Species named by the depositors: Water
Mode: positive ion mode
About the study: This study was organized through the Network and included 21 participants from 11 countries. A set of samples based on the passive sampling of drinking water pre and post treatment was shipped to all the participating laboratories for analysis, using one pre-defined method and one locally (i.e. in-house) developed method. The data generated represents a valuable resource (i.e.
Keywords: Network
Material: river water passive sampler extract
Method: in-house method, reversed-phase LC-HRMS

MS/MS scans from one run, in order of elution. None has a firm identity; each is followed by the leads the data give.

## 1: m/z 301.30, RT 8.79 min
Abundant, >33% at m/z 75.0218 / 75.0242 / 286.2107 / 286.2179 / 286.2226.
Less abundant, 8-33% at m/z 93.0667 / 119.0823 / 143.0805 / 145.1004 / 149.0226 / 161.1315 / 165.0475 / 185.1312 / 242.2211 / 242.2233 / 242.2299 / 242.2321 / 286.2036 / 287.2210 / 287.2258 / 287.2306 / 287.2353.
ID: No formula scored well. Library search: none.

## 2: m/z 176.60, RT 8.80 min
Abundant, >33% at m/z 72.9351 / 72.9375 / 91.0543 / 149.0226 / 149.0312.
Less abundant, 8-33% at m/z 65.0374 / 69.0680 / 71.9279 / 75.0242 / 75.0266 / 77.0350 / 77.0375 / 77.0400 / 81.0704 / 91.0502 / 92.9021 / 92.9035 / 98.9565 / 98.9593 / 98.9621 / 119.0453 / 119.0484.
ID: No formula scored well. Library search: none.

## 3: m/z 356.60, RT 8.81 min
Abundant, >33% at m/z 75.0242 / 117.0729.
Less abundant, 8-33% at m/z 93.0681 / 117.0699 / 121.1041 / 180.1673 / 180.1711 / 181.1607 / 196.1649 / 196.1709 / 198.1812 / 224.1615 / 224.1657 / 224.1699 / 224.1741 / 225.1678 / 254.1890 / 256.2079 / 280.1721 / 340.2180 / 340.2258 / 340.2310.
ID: By mass alone: 117.0699 C9H9+. No formula scored well. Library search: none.

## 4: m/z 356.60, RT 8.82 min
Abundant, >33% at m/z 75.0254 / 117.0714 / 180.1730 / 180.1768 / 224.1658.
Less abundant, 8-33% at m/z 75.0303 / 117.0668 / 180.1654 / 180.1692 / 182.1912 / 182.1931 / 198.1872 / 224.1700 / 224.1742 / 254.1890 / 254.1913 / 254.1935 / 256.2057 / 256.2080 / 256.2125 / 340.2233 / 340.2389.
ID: No formula scored well. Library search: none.

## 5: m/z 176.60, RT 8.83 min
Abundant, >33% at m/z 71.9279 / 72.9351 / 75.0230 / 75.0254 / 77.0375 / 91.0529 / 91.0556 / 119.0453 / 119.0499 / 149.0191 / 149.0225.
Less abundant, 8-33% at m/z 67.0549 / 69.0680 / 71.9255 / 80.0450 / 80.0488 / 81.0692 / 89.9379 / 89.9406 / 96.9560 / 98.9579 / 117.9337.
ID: No formula scored well. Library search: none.

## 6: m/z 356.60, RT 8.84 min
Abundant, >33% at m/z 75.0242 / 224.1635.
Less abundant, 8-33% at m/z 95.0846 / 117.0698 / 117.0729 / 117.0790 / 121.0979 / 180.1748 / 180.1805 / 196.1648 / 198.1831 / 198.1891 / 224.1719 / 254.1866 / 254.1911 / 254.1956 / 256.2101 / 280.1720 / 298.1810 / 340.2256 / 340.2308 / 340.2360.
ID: By mass alone: 117.0698 C9H9+. No formula scored well. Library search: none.

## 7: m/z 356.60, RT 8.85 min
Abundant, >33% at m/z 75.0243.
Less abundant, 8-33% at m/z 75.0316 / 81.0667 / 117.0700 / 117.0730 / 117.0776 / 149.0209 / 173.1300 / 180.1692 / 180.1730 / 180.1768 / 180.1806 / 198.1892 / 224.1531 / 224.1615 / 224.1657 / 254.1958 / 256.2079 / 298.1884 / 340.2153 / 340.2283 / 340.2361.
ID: By mass alone: 117.0700 C9H9+. No formula scored well. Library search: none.

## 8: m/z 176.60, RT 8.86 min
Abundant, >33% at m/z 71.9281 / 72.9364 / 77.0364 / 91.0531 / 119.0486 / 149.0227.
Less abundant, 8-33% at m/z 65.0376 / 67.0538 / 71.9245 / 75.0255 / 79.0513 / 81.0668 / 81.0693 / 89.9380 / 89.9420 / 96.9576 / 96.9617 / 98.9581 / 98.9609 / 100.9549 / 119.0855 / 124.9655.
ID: No formula scored well. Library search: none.

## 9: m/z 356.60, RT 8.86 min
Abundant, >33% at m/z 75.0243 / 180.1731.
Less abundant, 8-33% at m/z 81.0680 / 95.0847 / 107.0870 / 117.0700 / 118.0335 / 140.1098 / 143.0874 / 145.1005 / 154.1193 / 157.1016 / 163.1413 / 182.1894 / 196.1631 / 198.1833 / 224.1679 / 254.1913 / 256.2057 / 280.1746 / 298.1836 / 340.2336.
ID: By mass alone: 117.0700 C9H9+. No formula scored well. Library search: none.

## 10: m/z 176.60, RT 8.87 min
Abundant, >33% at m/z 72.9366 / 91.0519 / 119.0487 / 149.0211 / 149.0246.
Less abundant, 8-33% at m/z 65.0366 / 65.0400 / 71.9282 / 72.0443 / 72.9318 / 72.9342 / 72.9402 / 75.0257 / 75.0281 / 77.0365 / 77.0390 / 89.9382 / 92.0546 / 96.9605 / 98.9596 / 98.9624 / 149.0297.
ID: No formula scored well. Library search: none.

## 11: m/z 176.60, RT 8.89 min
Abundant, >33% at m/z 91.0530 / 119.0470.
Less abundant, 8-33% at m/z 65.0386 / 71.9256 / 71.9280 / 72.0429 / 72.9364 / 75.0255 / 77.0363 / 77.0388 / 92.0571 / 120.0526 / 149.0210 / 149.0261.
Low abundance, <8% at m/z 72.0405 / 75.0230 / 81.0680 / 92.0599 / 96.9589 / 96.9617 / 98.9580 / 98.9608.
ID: No formula scored well. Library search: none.

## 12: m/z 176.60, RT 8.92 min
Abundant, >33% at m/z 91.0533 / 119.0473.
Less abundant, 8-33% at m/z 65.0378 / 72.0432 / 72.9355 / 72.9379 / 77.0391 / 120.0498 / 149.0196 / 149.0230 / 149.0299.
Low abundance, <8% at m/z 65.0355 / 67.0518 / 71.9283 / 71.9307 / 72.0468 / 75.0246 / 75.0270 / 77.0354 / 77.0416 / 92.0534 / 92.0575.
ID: No formula scored well. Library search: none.

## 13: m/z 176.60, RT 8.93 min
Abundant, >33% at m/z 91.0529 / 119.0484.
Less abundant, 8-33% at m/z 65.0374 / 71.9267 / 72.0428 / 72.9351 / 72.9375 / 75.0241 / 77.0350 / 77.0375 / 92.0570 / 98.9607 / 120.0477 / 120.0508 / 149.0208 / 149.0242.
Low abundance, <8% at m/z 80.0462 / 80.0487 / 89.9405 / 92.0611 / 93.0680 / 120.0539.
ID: No formula scored well. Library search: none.

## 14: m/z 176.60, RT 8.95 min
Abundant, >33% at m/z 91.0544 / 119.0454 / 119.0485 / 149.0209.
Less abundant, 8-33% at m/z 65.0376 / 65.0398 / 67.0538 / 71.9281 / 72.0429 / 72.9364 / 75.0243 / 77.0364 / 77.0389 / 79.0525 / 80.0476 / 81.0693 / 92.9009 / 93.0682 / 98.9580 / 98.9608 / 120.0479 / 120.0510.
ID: Likely inorganic or metal-containing ion. A better scan would help confirm this.

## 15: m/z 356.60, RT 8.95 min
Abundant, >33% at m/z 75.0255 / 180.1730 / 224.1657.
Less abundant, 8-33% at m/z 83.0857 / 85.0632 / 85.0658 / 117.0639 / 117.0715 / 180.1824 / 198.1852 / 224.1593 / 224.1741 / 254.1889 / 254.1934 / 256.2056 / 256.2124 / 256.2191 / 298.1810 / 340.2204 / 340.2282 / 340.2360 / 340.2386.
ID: By mass alone: 83.0857 C6H11+. No formula scored well. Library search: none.

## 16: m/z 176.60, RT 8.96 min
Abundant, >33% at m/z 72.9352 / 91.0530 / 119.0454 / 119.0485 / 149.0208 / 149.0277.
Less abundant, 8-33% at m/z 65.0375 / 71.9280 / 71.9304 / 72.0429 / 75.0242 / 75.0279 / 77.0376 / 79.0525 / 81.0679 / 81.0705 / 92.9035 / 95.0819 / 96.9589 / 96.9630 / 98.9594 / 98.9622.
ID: Likely inorganic or metal-containing ion. A better scan would help confirm this.

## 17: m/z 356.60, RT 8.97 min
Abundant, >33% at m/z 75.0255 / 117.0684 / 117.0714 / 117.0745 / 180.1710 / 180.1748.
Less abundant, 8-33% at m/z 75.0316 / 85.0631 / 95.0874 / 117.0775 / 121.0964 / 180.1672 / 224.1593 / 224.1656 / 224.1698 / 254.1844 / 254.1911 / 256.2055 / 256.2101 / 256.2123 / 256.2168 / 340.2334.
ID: No formula scored well. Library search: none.

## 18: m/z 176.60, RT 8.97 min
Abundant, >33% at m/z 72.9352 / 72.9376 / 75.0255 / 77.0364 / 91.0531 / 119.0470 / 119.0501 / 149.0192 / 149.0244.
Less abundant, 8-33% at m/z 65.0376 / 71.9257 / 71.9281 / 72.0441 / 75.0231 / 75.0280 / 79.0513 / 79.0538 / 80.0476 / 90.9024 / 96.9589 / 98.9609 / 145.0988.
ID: Likely inorganic or metal-containing ion. A better scan would help confirm this.

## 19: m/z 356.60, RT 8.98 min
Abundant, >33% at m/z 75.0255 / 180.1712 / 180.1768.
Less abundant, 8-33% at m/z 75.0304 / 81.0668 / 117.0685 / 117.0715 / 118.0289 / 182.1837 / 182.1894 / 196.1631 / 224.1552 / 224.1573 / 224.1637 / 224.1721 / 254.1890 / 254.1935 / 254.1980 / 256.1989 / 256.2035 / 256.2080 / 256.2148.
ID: No formula scored well. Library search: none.

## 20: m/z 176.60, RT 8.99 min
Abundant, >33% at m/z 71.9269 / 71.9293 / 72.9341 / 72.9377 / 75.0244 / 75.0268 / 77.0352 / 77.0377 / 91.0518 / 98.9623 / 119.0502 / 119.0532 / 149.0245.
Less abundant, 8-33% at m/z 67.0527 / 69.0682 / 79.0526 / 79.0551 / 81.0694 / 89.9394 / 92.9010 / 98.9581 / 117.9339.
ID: Likely inorganic or metal-containing ion. A better scan would help confirm this.

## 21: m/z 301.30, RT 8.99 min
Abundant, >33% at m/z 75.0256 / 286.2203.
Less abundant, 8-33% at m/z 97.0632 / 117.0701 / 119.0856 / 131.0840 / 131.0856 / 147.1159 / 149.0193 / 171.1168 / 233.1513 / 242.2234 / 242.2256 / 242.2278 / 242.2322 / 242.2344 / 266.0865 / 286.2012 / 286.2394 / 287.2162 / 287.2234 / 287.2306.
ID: No formula scored well. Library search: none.

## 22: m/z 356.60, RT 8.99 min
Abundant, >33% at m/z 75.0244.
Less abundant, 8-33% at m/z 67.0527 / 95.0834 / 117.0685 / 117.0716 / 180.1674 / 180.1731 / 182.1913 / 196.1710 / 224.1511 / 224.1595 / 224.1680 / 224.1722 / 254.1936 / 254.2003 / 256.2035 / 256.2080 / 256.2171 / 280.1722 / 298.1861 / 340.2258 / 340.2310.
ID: No formula scored well. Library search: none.
